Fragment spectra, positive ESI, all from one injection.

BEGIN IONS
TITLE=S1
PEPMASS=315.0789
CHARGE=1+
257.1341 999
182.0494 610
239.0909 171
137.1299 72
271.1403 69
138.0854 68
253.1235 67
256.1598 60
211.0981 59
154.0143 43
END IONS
Tentative composition C10H16N2NaO8+. This scan alone may not settle the call. Some main peaks are unassigned, so the spectrum may be mixed. Observed at 3.7 min.

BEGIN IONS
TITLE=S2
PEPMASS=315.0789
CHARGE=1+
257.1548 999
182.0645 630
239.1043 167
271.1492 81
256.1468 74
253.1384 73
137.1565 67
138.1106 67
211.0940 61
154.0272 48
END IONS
Composition C10H16N2NaO8+; not identified further. This scan alone may not settle the call. Some main peaks are unassigned, so the spectrum may be mixed. Observed at 3.7 min.

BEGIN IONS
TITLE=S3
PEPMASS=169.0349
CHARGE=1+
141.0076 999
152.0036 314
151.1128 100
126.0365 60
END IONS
Tentative composition C5H5N4O3+. This scan alone may not settle the call. Some main peaks are unassigned, so the spectrum may be mixed. Observed at 3.7 min.

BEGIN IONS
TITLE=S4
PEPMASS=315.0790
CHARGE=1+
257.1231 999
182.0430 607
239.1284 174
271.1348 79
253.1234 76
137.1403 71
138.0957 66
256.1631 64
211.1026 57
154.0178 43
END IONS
Composition C10H16N2NaO8+; not identified further. This scan alone may not settle the call. Some main peaks are unassigned, so the spectrum may be mixed. Observed at 3.7 min.

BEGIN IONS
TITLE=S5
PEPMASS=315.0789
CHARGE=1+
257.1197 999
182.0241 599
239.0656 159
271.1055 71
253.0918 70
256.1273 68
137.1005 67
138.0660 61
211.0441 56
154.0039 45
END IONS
Composition C10H16N2NaO8+; not identified further. This scan alone may not settle the call. Some main peaks are unassigned, so the spectrum may be mixed. Observed at 3.8 min.

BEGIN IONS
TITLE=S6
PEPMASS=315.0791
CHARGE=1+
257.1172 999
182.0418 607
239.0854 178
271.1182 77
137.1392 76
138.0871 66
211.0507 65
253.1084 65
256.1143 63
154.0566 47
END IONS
Composition C10H16N2NaO8+; not identified further. This scan alone may not settle the call. Some main peaks are unassigned, so the spectrum may be mixed. Observed at 3.8 min.

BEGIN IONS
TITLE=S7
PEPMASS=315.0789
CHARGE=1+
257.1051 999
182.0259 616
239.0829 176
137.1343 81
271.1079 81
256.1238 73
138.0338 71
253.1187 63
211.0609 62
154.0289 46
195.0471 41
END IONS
Tentative composition C10H16N2NaO8+. This scan alone may not settle the call. Some main peaks are unassigned, so the spectrum may be mixed. Observed at 3.8 min.

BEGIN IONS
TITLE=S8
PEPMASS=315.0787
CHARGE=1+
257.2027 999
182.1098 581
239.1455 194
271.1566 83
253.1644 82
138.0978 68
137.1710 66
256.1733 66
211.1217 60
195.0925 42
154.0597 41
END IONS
Tentative composition C10H16N2NaO8+. This scan alone may not settle the call. Some main peaks are unassigned, so the spectrum may be mixed. Observed at 3.8 min.

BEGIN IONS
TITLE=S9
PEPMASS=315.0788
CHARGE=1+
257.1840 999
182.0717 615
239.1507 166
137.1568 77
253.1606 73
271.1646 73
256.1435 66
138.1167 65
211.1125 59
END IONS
Tentative composition C10H16N2NaO8+. This scan alone may not settle the call. Some main peaks are unassigned, so the spectrum may be mixed. Observed at 3.8 min.

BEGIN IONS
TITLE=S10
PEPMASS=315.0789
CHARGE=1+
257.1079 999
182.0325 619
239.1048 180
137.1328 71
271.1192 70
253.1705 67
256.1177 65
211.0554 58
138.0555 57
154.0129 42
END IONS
Tentative composition C10H16N2NaO8+. This scan alone may not settle the call. Some main peaks are unassigned, so the spectrum may be mixed. Observed at 3.8 min.

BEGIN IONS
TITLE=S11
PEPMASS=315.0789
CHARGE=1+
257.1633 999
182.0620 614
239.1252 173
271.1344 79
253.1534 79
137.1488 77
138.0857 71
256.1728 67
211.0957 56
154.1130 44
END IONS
Tentative composition C10H16N2NaO8+. This scan alone may not settle the call. Some main peaks are unassigned, so the spectrum may be mixed. Observed at 3.9 min.

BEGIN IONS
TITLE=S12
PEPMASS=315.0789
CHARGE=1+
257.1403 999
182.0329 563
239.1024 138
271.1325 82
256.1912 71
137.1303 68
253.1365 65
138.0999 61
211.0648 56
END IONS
Composition C10H16N2NaO8+; not identified further. This scan alone may not settle the call. Some main peaks are unassigned, so the spectrum may be mixed. Observed at 3.9 min.

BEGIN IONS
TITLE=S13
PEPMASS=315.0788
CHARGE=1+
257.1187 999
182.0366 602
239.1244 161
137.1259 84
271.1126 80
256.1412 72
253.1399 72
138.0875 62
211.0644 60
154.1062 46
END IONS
Tentative composition C10H16N2NaO8+. This scan alone may not settle the call. Some main peaks are unassigned, so the spectrum may be mixed. Observed at 3.9 min.

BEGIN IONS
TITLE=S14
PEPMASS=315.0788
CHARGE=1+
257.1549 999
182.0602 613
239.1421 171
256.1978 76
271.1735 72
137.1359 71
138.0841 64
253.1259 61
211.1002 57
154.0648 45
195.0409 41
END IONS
Composition C10H16N2NaO8+; not identified further. This scan alone may not settle the call. Some main peaks are unassigned, so the spectrum may be mixed. Observed at 3.9 min.

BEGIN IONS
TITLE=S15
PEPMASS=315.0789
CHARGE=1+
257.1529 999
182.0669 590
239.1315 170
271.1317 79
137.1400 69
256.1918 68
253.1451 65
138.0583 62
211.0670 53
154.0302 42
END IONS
Composition C10H16N2NaO8+; not identified further. This scan alone may not settle the call. Some main peaks are unassigned, so the spectrum may be mixed. Observed at 3.9 min.

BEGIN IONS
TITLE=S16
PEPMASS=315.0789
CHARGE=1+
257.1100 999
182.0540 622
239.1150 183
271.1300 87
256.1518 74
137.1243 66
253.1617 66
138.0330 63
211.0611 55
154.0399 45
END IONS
Composition C10H16N2NaO8+; not identified further. This scan alone may not settle the call. Some main peaks are unassigned, so the spectrum may be mixed. Observed at 3.9 min.

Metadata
Species: Homo sapiens
MS platform: LTQ Orbitrap Velos (Thermo Scientific)
Preparation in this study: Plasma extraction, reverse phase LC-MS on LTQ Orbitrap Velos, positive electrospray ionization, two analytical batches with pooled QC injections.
Material: maternal plasma
Project: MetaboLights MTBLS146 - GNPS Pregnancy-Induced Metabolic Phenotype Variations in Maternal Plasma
Keywords: Homo sapiens
